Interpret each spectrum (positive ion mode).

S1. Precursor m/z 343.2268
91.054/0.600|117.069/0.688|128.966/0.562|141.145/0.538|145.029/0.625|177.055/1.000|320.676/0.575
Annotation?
Tentative composition C22H31O3+. Estimated probability 0.87.
Peaks:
- 91.054 = C7H7+
- 117.069 = C9H9+
- 145.029 = C9H5O2+
- 177.055 = C10H9O3+

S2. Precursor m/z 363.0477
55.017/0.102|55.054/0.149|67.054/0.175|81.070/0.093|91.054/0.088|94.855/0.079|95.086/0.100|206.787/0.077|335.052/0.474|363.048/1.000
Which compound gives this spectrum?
Candidate ion formulas, none certain: C18H12NaO7+, score 0.66; C15H16KO8+, score 0.08. The first would be C18H12O7 as [M+Na]+. If C18H12NaO7+: fragment formulas: 335.052 C17H12NaO6+, 91.054 C7H7+, 55.017 C3H3O+. Neutral losses: CO to 335.052.

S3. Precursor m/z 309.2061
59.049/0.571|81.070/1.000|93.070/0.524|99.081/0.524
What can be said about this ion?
Ion C18H29O4+, likely [M+H]+ of C18H28O4; structure open. Estimated probability 0.87.
Peaks:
- 59.049 = C3H7O+
- 81.070 = C6H9+
- 93.070 = C7H9+
- 99.081 = C6H11O+

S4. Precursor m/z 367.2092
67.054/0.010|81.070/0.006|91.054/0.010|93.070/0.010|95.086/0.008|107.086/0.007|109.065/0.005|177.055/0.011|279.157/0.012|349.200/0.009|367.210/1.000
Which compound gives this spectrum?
Tentative composition C18H32NaO6+. Estimated probability 0.71.
Peaks:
- 67.054 = C5H7+
- 81.070 = C6H9+
- 91.054 = C7H7+
- 93.070 = C7H9+
- 95.086 = C7H11+
- 107.086 = C8H11+
- 109.065 = C7H9O+
- 177.055 = C10H9O3+
- 279.157 = C14H24NaO4+
- 367.210 = precursor

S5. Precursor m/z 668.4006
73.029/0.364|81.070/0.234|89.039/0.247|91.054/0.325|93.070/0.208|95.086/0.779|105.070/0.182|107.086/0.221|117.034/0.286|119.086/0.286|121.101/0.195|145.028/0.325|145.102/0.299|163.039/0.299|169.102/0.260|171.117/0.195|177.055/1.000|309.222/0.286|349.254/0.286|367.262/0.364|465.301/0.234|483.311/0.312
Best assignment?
Tentative composition C35H58NO11+. Estimated probability 0.53.
Peaks:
- 73.029 = C3H5O2+
- 81.070 = C6H9+
- 89.039 = C7H5+
- 91.054 = C7H7+
- 93.070 = C7H9+
- 95.086 = C7H11+
- 105.070 = C8H9+
- 107.086 = C8H11+
- 117.034 = C8H5O+
- 119.086 = C9H11+
- 121.101 = C9H13+
- 145.028 = C9H5O2+
- 145.102 = C11H13+
- 163.039 = C9H7O3+
- 169.102 = C13H13+
- 171.117 = C13H15+
- 177.055 = C10H9O3+
- 349.254 = C25H33O+

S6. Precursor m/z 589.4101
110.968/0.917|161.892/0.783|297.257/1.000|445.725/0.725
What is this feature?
Tentative composition C35H57O7+. Much of the strong signal is not assigned to this ion.

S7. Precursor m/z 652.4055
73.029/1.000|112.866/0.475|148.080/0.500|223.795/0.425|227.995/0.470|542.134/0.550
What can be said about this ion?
Ion formula C35H58NO10+; adduct and structure open. This ion alone may not settle the call. Much of the strong signal is not assigned to this ion.

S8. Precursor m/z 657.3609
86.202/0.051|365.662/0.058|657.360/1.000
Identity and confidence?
Ion formula C35H54NaO10+; adduct and structure open. This ion alone may not settle the call.

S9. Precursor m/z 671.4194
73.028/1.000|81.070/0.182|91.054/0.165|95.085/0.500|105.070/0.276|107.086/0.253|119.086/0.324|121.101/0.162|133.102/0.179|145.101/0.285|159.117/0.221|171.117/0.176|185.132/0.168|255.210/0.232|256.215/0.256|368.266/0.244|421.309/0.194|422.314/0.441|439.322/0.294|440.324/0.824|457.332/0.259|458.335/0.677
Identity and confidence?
Low-mass fragments fit 171.117 C13H15+, 159.117 C12H15+, 145.101 C11H13+, 121.101 C9H13+, 119.086 C9H11+, 107.086 C8H11+, 105.070 C8H9+, 95.085 C7H11+, 91.054 C7H7+, 81.070 C6H9+, 73.028 C3H5O2+.

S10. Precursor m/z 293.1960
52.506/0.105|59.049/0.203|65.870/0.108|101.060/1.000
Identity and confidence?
Ion C14H29O6+, likely [M+H]+ of C14H28O6; structure open. Estimated probability 0.99.
Peaks:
- 59.049 = C3H7O+
- 101.060 = C5H9O2+

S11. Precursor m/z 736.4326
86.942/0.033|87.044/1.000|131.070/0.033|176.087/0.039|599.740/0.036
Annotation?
Tentative composition C32H66NO17+. Estimated probability 0.53.
Peaks:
- 87.044 = C4H7O2+

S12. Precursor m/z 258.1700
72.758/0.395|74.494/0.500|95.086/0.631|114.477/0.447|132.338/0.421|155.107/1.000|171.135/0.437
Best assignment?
Tentative composition C13H24NO4+. Much of the strong signal is not assigned to this ion.

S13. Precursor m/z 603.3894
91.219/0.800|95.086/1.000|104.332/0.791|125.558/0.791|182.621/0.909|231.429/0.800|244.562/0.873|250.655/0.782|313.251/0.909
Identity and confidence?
Ion formula C35H55O8+; adduct and structure open. This ion alone may not settle the call. Much of the strong signal is not assigned to this ion.

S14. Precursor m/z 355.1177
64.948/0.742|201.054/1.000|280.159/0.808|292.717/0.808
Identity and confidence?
Tentative composition C20H19O6+. Much of the strong signal is not assigned to this ion.

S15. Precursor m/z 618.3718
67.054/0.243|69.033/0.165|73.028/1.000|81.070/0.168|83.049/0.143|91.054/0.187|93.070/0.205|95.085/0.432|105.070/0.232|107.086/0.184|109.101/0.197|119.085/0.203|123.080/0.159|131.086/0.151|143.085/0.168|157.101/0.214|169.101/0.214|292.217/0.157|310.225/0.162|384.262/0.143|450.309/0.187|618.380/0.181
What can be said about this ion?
Candidate ion formulas, none certain: C31H53N3NaO8+, score 0.40. Low-mass fragments fit 169.101 C13H13+, 157.101 C12H13+, 131.086 C10H11+, 123.080 C8H11O+, 119.085 C9H11+, 109.101 C8H13+, 107.086 C8H11+, 105.070 C8H9+, 95.085 C7H11+, 93.070 C7H9+, 91.054 C7H7+, 83.049 C5H7O+, 81.070 C6H9+, 73.028 C3H5O2+, 69.033 C4H5O+, 67.054 C5H7+.

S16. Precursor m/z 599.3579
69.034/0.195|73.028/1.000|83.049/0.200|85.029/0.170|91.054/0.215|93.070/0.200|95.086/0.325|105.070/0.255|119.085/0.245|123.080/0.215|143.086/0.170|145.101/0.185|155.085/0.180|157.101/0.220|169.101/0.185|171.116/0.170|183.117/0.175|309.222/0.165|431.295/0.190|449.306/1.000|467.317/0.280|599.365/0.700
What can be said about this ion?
Candidate ion formulas, none certain: C35H51O8+, score 0.86. The first would be C35H50O8 as [M+H]+. If C35H51O8+: peaks explained: 467.317 C30H43O4+, 449.306 C30H41O3+, 431.295 C30H39O2+, 309.222 C22H29O+, 183.117 C14H15+, 171.116 C13H15+, 169.101 C13H13+, 157.101 C12H13+, 155.085 C12H11+, 145.101 C11H13+, 143.086 C11H11+, 123.080 C8H11O+, 119.085 C9H11+, 105.070 C8H9+, 95.086 C7H11+, 93.070 C7H9+, 91.054 C7H7+, 85.029 C4H5O2+, 83.049 C5H7O+, 73.028 C3H5O2+, 69.034 C4H5O+. Neutral losses: C5H8O4 to 467.317.
